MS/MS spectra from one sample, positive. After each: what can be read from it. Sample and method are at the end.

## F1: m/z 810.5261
236.030 = 100.0; 237.031 = 4.4; 239.149 = 4.7 [C10H23O6+]; 439.214 = 8.5; 575.503 = 12.9 [C37H67O4+]; 576.511 = 9.7; 597.483 = 19.6 [C32H70O7P+]; 598.476 = 5.0; 601.529 = 7.7; 602.525 = 6.9; 623.493 = 13.8; 624.506 = 7.3; 625.526 = 4.6; 639.494 = 14.7 [C34H72O8P+]; 695.462 = 12.5 [C39H68O8P+]; 696.470 = 9.1; 747.501 = 5.5; 807.582 = 5.5
Best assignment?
Tentative composition C44H77NO10P+. RT = 11.2 min

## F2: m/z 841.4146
174.058 = 5.5; 199.126 = 8.0; 205.121 = 7.9; 206.121 = 5.4; 219.183 = 5.4; 236.026 = 6.0; 238.033 = 6.1; 405.305 = 4.9; 415.171 = 23.5; 416.183 = 7.9; 457.178 = 7.9 [C32H25O3+]; 458.199 = 5.5; 471.240 = 4.9 [C27H35O7+]; 513.250 = 7.4 [C29H37O8+]; 563.161 = 8.2; 563.228 = 100.0 [C32H35O9+]; 564.232 = 41.2; 565.237 = 10.5; 597.475 = 5.8; 606.568 = 6.7; 619.287 = 38.8 [C36H43O9+]; 620.304 = 35.4; 621.288 = 6.1 [C32H45O12+]; 675.358 = 26.7; 712.284 = 7.1; 761.588 = 9.1; 762.632 = 7.7; 767.335 = 6.6
What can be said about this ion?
[M+H]+ of C49H60O12; best candidate, uncertain: CC(C)(C)c1cc(CCC(=O)OCC(COC(=O)CCc2ccc(O)cc2)(COC(=O)CCc2ccc(O)cc2)COC(=O)CCc2ccc(O)cc2)cc(C(C)(C)C)c1O. A better scan would help confirm this. RT = 10.8 min.
Structure candidates for C49H60O12 [M+H]+, most likely first: 0.59 CC(C)(C)c1cc(CCC(=O)OCC(COC(=O)CCc2ccc(O)cc2)(COC(=O)CCc2ccc(O)cc2)COC(=O)CCc2ccc(O)cc2)cc(C(C)(C)C)c1O; 0.41 something else

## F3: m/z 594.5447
194.199 = 4.4; 219.209 = 4.7; 276.268 = 100.0 [C19H34N+]; 277.268 = 15.2; 294.277 = 10.7; 299.075 = 4.5; 300.294 = 4.7; 301.292 = 4.9; 366.336 = 6.0 [C23H44NO2+]; 378.339 = 6.5; 379.339 = 5.7; 396.341 = 4.8; 445.298 = 4.4; 576.537 = 4.4
What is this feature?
Probably Cer 37:2;O3, C37H71NO4, as [M+H]+. A better scan would help confirm this. RT = 10.9 min

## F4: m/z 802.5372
259.248 = 20.4; 400.982 = 17.0; 431.303 = 19.8; 475.439 = 17.2; 576.506 = 18.9; 581.422 = 20.8 [C37H57O5+]; 589.554 = 46.0; 597.484 = 30.2; 601.514 = 17.7 [C37H70NaO4+]; 619.469 = 100.0; 620.475 = 76.7 [C35H68NNaO4P+]; 620.789 = 20.4; 621.493 = 24.2; 623.502 = 76.7; 624.513 = 16.8; 661.412 = 20.0; 707.521 = 17.4; 736.641 = 34.0; 737.626 = 16.0; 743.469 = 45.2; 744.466 = 18.7 [C41H70NaO8P+•]; 745.466 = 18.1 [C40H69NNaO8P+•]; 745.518 = 16.0 [C44H74O7P+]; 747.486 = 23.5; 747.518 = 17.9; 748.493 = 26.9; 799.605 = 20.2; 802.529 = 30.9 [C44H78NNaO8P+ precursor]
What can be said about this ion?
Tentatively the lipid PC 36:5 (C44H78NO8P, [M+Na]+). Another ion of the same compound would help confirm this. RT = 11.0 min

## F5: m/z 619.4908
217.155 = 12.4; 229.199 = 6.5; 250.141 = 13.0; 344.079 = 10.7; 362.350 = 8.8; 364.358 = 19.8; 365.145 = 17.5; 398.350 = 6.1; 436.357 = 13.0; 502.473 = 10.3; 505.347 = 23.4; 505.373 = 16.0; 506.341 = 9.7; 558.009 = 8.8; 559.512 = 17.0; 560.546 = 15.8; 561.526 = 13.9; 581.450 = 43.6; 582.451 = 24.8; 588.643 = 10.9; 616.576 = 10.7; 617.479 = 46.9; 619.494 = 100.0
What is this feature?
Tentative composition C38H67O6+. A better scan would help confirm this. RT = 11.3 min

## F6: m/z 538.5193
196.205 = 9.5 [C13H26N+]; 208.206 = 100.0 [C14H26N+]; 209.207 = 14.7; 226.218 = 11.7; 236.241 = 4.8; 264.271 = 8.2
Which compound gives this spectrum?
Tentatively the lipid Cer 34:1;O2 (C34H67NO3, [M+H]+). A better scan would help confirm this. RT = 10.9 min

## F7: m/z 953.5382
205.124 = 4.6; 267.129 = 5.3 [C8H19N4O6+]; 406.187 = 17.6; 415.173 = 22.1; 416.181 = 5.5; 471.233 = 11.8 [C34H31O2+]; 563.227 = 100.0; 564.229 = 45.3; 565.232 = 13.5; 619.289 = 69.0; 620.289 = 29.5 [C39H39N3NaO3+]; 621.301 = 4.4 [C43H41O4+]; 675.352 = 52.4; 676.357 = 24.3; 677.361 = 5.0; 711.280 = 18.8 [C40H40N4NaO7+]; 712.284 = 4.2; 731.415 = 41.7; 732.418 = 22.1; 733.420 = 12.6; 767.331 = 5.2 [C45H48N2NaO8+]; 768.353 = 4.4 [C46H51NNaO8+]
Which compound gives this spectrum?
Tentative composition C56H74N4NaO8+. Another ion of the same compound would help confirm this. RT = 10.7 min

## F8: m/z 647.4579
188.122 = 0.8; 189.171 = 0.8; 234.133 = 0.8; 235.054 = 1.6; 259.183 = 1.1; 263.231 = 0.8; 291.115 = 3.2 [C16H20O3P+]; 292.110 = 0.7; 311.156 = 1.6; 329.172 = 0.7; 331.177 = 0.9; 347.180 = 5.8 [C27H23+]; 348.179 = 2.6; 362.339 = 1.2; 363.344 = 1.0; 385.229 = 2.7; 385.275 = 0.8; 403.244 = 1.2; 404.254 = 1.4; 441.292 = 15.5; 442.294 = 5.1; 443.303 = 1.3; 516.845 = 0.8; 535.324 = 1.4; 591.400 = 4.5; 644.458 = 1.6; 645.469 = 1.6; 647.457 = 100.0 [C42H64O3P+ precursor]
What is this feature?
Tentatively Irgafos 168, CC(C)(C)c1ccc(OP(Oc2ccc(C(C)(C)C)cc2C(C)(C)C)Oc2ccc(C(C)(C)C)cc2C(C)(C)C)c(C(C)(C)C)c1 or a related isomer (C42H63O3P, [M+H]+). RT = 10.9 min.
Structure candidates for C42H63O3P [M+H]+, most likely first: 0.43 Irgafos 168, CC(C)(C)c1ccc(OP(Oc2ccc(C(C)(C)C)cc2C(C)(C)C)Oc2ccc(C(C)(C)C)cc2C(C)(C)C)c(C(C)(C)C)c1; 0.04 tris(2,6-ditert-butylphenyl) phosphite, CC(C)(C)c1cccc(C(C)(C)C)c1OP(Oc1c(C(C)(C)C)cccc1C(C)(C)C)Oc1c(C(C)(C)C)cccc1C(C)(C)C; 0.53 something else

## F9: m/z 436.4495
224.155 = 4.4; 354.372 = 100.0 [C23H48NO+]; 355.375 = 25.6; 436.444 = 13.5
What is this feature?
Likely formula C29H57NO ([M+H]+, ion C29H58NO+). RT = 11.2 min

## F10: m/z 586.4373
362.185 = 5.6; 418.250 = 26.4 [C24H37NO3P+]; 419.254 = 5.9; 474.312 = 100.0 [C28H45NO3P+]; 475.316 = 27.4; 530.374 = 22.0 [C32H53NO3P+]; 531.380 = 7.8
Identity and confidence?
Likely formula C36H60NO3P ([M+H]+, ion C36H61NO3P+). Likely class: Benzene and substituted derivatives. RT = 10.7 min.
Structure candidates for C36H60NO3P [M+H]+, most likely first: 0.11 CCCCN(CCCC)P(=O)(Oc1ccc(C(C)(C)C)cc1C(C)(C)C)Oc1ccc(C(C)(C)C)cc1C(C)(C)C (in silico); 0.03 CC(C)(C)c1cc(C(C)(C)C)c(OP(N)(=O)Oc2c(C(C)(C)C)cc(C(C)(C)C)cc2C(C)(C)C)c(C(C)(C)C)c1 (in silico); 0.86 something else

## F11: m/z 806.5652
236.029 = 100.0 [C5H12NNaO6P+]; 237.053 = 5.6; 575.506 = 17.3; 589.558 = 4.1; 590.568 = 4.3 [C42H72N+]; 597.484 = 30.9; 601.518 = 9.3; 602.520 = 8.1; 619.476 = 5.5; 620.485 = 6.8; 621.477 = 11.8; 623.503 = 39.6; 624.504 = 6.8; 625.523 = 4.0; 695.463 = 13.9; 736.651 = 4.4; 737.634 = 9.8; 738.620 = 5.7; 745.478 = 4.1; 747.488 = 11.6; 748.482 = 7.3; 803.529 = 4.4; 806.571 = 18.2 [C44H82NNaO8P+ precursor]
Identity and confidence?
Tentative composition C44H82NNaO8P+. RT = 10.9 min

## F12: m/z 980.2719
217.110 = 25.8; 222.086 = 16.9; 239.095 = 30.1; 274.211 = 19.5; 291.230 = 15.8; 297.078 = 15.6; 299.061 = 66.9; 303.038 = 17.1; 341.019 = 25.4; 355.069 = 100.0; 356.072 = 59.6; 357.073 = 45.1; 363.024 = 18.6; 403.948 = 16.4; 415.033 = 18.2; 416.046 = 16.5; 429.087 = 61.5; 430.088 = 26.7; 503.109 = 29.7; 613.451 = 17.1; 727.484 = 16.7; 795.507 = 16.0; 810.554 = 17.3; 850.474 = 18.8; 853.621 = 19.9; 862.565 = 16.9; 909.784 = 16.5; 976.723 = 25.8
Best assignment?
Likely siloxane background ion. A better scan would help confirm this. RT = 11.2 min

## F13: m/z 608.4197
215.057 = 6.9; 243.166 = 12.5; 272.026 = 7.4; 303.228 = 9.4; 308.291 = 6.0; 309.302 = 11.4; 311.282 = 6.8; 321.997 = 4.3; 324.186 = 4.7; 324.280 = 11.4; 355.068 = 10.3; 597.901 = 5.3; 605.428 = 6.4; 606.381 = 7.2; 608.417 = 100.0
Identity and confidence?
Tentative composition C36H60NNaO3P+. Another ion of the same compound would help confirm this. RT = 10.7 min

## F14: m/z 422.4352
340.356 = 100.0 [C22H46NO+]; 341.361 = 23.6; 422.434 = 27.2 [C28H56NO+ precursor]
Best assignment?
Likely N-cyclohexyldocosanamide, CCCCCCCCCCCCCCCCCCCCCC(=O)NC1CCCCC1 or a close isomer (C28H55NO, [M+H]+). RT = 10.8 min.
Structure candidates for C28H55NO [M+H]+, most likely first: 0.74 N-cyclohexyldocosanamide, CCCCCCCCCCCCCCCCCCCCCC(=O)NC1CCCCC1; 0.26 something else

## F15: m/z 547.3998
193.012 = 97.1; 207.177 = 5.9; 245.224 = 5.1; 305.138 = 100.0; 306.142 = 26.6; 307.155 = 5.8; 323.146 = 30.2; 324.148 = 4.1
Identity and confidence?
Ion formula C33H55O6+; adduct and structure open. A better scan would help confirm this. RT = 10.8 min

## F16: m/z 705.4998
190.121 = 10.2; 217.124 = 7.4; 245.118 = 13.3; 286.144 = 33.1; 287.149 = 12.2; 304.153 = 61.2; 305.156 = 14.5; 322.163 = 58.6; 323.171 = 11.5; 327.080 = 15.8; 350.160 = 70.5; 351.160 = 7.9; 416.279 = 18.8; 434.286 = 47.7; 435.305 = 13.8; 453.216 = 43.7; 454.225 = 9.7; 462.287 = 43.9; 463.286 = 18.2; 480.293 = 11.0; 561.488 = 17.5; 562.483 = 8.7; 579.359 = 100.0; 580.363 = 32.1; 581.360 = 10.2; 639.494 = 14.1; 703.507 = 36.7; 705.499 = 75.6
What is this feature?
Tentative composition C45H70O4P+. A better scan would help confirm this. RT = 11.2 min

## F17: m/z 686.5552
169.060 = 4.2; 179.033 = 5.6; 195.064 = 25.4 [C10H11O4+]; 197.082 = 16.2; 213.078 = 4.7; 221.045 = 30.6 [C11H9O5+]; 222.048 = 6.0; 223.058 = 35.1; 239.056 = 19.4; 240.055 = 9.2; 241.071 = 100.0 [C11H13O6+]; 242.069 = 9.9; 243.076 = 4.4; 257.064 = 8.2; 259.086 = 10.6; 295.130 = 7.2; 297.080 = 4.8; 297.134 = 13.9 [C15H21O6+]; 307.184 = 4.1; 313.129 = 6.7 [C15H21O7+]; 315.140 = 4.5; 384.333 = 4.3; 577.371 = 18.0; 579.392 = 4.2
Best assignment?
Tentative composition C39H76NO8+. A better scan would help confirm this. RT = 11.0 min

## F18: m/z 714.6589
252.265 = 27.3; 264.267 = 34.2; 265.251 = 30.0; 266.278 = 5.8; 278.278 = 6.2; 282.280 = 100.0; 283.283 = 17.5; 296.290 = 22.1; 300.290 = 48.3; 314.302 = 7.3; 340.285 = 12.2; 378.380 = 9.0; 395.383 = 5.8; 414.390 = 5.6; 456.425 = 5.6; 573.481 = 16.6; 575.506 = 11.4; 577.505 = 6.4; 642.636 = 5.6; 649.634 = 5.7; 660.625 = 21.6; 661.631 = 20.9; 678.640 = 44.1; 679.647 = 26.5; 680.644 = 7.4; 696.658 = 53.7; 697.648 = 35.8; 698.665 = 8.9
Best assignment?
Precursor loses 2 H2O to 678.640, 3 H2O to 660.625. No formula scored well. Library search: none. RT = 10.9 min

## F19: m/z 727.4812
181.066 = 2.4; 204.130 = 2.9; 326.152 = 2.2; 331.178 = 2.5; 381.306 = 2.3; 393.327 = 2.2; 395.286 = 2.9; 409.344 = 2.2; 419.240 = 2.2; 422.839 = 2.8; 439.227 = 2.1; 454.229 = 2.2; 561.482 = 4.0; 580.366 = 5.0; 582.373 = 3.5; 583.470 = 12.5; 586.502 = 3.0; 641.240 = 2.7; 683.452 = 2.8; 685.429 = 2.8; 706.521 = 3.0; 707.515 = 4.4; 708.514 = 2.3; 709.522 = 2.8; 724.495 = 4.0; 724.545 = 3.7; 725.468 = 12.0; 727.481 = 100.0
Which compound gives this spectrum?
Tentative composition C45H69NaO4P+. Another ion of the same compound would help confirm this. RT = 11.0 min

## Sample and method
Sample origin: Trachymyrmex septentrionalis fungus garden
Acquired on: maXis
Study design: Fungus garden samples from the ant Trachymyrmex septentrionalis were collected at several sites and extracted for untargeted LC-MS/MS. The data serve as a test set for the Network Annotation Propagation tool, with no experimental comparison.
Extract: dichloromethane/methanol
Material: fungus garden
Method: C18 reversed phase, ESI, maXis Q-TOF
Project: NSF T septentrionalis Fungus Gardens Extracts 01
